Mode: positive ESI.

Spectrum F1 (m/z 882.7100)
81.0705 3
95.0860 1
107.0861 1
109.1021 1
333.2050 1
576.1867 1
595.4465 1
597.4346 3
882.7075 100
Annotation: Fragments with one fitting formula: 109.1021 C8H13+, 107.0861 C8H11+, 95.0860 C7H11+, 81.0705 C6H9+. No confident formula. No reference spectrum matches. Eluted at 658 s.

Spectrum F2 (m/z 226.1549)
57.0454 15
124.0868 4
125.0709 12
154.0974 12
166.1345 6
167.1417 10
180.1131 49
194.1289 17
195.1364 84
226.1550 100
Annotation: Fragments with one fitting formula: 154.0974 C7H12N3O+, 57.0454 C2H5N2+. No confident formula. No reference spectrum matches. Eluted at 651 s.

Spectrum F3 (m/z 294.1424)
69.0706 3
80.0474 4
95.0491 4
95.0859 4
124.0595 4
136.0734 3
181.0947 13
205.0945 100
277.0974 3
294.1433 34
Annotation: No confident formula. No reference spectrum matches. Eluted at 649 s.

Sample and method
Species: Euphorbiaceae
MS platform: Q-Exactive Plus
Preparation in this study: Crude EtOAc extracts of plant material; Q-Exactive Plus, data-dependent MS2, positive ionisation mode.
Method: Q-Exactive Plus, ddMS2, positive mode
Material: plant crude extract
Extract: ethyl acetate
Setting: New Caledonia
Data set: New Caledonian Euphorbiaceae part1
Tags: euphorbiaceae, new-caledonia
